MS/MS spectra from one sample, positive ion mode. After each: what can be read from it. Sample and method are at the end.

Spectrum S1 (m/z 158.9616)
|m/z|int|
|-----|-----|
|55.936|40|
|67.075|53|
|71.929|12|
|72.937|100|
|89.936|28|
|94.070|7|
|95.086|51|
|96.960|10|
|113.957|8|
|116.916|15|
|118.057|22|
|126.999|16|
Reads as inorganic or metal-containing ion. A better scan would help confirm this. RT = 322 s

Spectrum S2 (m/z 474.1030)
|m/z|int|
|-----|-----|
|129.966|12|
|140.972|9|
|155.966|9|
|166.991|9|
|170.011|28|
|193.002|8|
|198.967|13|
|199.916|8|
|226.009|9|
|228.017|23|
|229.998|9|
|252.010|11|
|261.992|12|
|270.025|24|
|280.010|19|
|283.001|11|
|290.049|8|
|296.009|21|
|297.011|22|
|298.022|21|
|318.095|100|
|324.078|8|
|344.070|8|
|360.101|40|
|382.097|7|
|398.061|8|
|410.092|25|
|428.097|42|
Reads as metal adduct ion. A better scan would help confirm this. RT = 314 s

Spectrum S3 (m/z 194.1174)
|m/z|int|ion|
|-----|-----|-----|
|58.065|35|C3H8N+|
|70.062|5||
|97.061|5||
|107.048|10|C7H7O+ (loss of C4H9NO)|
|113.962|3||
|135.043|100|C8H7O2+ (loss of C3H9N)|
|138.032|4||
|194.115|32|C11H16NO2+ (precursor)|
[M]+ of C11H16NO2; best candidate, uncertain: (4-carboxyphenyl)methyl-trimethylazanium, C[N+](C)(C)Cc1ccc(C(=O)O)cc1. RT = 322 s.
Possible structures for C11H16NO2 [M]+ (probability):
  (4-carboxyphenyl)methyl-trimethylazanium, C[N+](C)(C)Cc1ccc(C(=O)O)cc1: 0.57
  (3-carboxyphenyl)methyl-trimethylazanium, C[N+](C)(C)Cc1cccc(C(=O)O)c1: 0.06
  other: 0.37

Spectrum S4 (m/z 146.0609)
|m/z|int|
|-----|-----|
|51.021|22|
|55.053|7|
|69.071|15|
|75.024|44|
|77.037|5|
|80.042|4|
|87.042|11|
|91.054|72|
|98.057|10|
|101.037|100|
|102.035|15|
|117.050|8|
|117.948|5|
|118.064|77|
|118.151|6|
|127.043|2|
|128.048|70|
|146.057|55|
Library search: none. No formula scored well. Neutral losses: CH4S to 98.057. By mass alone: 118.064 C8H8N+, 91.054 C7H7+. Commonly read as 91.054 (benzyl or tropylium), though other structures fit. RT = 321 s

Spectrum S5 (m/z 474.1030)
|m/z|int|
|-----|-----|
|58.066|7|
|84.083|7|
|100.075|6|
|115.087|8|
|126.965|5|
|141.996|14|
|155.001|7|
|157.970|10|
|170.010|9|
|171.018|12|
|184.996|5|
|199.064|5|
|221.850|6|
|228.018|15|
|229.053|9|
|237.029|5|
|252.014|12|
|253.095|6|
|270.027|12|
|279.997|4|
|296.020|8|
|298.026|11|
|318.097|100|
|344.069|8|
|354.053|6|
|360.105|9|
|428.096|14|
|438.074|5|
Reads as metal adduct ion. A better scan would help confirm this. RT = 340 s

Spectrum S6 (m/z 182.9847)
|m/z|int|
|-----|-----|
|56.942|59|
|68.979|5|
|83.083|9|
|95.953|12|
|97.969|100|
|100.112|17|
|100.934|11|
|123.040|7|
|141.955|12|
Probably not a sample metabolite as such: iron adduct ion, FeC5H7N2O2+. RT = 320 s

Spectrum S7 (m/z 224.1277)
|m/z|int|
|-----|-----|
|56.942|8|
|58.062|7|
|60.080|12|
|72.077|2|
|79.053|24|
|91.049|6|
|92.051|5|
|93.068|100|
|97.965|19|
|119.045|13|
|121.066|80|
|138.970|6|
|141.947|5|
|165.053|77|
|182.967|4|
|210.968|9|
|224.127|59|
Ion formula C12H18NO3+; adduct and structure open. A better scan would help confirm this. Much of the strong signal is not assigned to this ion. RT = 358 s

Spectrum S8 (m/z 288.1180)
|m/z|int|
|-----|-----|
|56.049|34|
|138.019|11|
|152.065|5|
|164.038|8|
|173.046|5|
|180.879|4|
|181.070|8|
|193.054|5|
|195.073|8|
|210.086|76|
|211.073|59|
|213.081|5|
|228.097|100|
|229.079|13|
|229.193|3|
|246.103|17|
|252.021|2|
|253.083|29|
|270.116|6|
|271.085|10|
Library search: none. No formula scored well. Neutral losses: C2H4O2 to 228.097. By mass alone: 56.049 C3H6N+. RT = 319 s

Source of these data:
MS platform: 6530A Q-TOF LC/MS
Preparation in this study: Standards analysed by LC-MS/MS on an Agilent 6530A Q-TOF with collision energies of 10, 20 and 30 eV.
Study design: MS2 spectra of purified schizokinen and its analogues (schizokinen, schizokinen A, N-deoxy-schizokinen, N-deoxy-schizokinen A) were acquired at three collision energies for molecular networking. The runs are standards named by precursor m/z.
Run details: run type: standard
Title: Schizokinen and its analogues - MS2 - molecular networking
